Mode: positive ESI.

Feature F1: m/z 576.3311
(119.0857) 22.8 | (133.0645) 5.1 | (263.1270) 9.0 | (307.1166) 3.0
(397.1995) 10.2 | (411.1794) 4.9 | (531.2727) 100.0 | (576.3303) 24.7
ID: Neutral losses: C2H7N to 531.2727. Fragments with one fitting formula: 119.0857 C9H11+. Ranked ion formulas (unconfirmed): C35H46NO6+ 0.48. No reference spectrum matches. Observed at 173 s.

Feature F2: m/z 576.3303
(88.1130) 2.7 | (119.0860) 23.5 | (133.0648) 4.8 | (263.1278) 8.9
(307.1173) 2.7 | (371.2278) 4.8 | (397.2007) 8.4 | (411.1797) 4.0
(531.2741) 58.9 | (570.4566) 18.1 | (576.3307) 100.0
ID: Neutral losses: C2H7N to 531.2741. Fragments with one fitting formula: 119.0860 C9H11+. No confident formula. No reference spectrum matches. Observed at 125 s.

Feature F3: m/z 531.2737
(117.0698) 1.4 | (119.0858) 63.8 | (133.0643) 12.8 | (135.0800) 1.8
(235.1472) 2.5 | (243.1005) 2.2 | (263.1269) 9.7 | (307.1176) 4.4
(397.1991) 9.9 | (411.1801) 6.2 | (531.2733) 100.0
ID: Ion formula probably C33H39O6+. Another ion of the same compound would help confirm this. Observed at 173 s.

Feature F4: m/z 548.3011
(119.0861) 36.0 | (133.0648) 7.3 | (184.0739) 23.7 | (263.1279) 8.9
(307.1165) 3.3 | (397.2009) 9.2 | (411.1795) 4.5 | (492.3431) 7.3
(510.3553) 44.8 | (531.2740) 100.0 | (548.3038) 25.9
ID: Neutral losses: NH3 to 531.2740. Likely formula C33H38O6 ([M+NH4]+, ion C33H42NO6+). Observed at 124 s.

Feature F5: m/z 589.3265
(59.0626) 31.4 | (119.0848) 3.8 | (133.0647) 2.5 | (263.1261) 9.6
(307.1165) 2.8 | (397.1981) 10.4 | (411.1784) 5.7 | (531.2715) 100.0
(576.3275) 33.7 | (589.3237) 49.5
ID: Ion formula probably C35H45N2O6+. Another ion of the same compound would help confirm this. Observed at 173 s.

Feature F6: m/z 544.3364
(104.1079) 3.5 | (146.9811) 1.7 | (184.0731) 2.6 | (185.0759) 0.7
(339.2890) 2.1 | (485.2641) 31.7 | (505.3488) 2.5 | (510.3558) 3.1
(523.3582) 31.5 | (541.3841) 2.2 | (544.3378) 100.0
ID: Neutral losses: C3H9N to 485.2641. Likely formula C26H52NO7P ([M+Na]+, ion C26H52NNaO7P+). Class: Glycerophospholipids. This scan alone may not settle the call. Observed at 115 s.

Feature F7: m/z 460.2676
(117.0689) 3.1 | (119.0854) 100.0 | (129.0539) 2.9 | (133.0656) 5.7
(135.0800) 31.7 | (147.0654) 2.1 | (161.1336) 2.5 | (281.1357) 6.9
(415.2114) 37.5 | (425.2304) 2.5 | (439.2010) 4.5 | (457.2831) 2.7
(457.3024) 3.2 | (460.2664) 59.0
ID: Neutral losses: C2H7N to 415.2114. Ion formula probably C26H38NO6+. This scan alone may not settle the call. Observed at 63 s.

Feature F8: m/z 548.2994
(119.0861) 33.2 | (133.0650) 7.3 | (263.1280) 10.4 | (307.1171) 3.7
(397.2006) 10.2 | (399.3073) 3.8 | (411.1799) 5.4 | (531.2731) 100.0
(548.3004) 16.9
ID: Neutral losses: NH3 to 531.2731. Likely formula C33H38O6 ([M+NH4]+, ion C33H42NO6+). Observed at 135 s.

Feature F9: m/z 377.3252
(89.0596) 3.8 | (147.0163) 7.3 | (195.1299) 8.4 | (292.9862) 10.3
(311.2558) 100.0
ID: Ion formula probably C21H45O5+. This scan alone may not settle the call. Observed at 142 s.

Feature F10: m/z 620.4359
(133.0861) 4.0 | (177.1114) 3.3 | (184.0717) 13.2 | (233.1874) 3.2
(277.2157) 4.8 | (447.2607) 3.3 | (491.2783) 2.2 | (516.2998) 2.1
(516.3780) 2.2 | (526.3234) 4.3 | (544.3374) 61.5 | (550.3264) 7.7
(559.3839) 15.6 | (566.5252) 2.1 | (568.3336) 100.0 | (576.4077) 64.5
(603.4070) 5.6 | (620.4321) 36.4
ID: Ion formula probably C32H62NO10+. This scan alone may not settle the call. Some main peaks are unassigned, so the spectrum may be mixed. Observed at 74 s.

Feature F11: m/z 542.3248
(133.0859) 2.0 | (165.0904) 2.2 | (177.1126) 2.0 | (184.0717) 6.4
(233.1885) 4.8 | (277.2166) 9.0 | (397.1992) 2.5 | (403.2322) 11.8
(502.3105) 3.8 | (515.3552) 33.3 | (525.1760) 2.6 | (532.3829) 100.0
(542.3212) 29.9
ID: Ion formula probably C28H49NO7P+. This scan alone may not settle the call. Some main peaks are unassigned, so the spectrum may be mixed. Observed at 67 s.

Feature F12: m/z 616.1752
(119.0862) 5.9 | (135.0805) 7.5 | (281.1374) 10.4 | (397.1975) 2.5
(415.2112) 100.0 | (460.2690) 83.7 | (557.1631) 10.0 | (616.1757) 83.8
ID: Fragments with one fitting formula: 135.0805 C9H11O+, 119.0862 C9H11+. No confident formula. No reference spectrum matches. Observed at 52 s.

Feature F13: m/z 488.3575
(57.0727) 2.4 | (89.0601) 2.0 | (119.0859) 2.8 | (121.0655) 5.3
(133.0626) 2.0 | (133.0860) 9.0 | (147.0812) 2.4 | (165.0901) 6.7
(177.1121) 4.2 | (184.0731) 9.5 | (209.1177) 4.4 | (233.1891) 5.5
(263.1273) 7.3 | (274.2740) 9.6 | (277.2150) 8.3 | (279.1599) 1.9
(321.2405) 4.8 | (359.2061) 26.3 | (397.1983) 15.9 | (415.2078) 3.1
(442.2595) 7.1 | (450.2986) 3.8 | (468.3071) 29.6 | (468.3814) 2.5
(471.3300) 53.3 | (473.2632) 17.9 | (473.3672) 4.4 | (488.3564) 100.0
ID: Fragments with one fitting formula: 133.0860 C6H13O3+, 121.0655 C8H9O+, 119.0859 C9H11+. Ranked ion formulas (unconfirmed): C26H50NO7+ 0.71. Top candidate: [M+NH4]+ of C26H46O7. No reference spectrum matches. Observed at 68 s.

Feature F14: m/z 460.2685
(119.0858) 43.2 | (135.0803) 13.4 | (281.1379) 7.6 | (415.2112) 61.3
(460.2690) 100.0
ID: Neutral losses: C2H7N to 415.2112. Ion formula probably C26H38NO6+. Observed at 35 s.

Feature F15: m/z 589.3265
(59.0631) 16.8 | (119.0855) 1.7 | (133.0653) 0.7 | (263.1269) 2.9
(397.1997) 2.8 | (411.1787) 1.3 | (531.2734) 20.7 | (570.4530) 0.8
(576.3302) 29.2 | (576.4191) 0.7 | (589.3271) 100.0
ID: Ion formula probably C35H45N2O6+. Another ion of the same compound would help confirm this. Observed at 125 s.

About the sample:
Organism or sample type: Homo sapiens
Material: plasma
Title: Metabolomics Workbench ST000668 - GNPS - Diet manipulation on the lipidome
Tags: Metabolomics Workbench, ST000668, MS analysis
Repository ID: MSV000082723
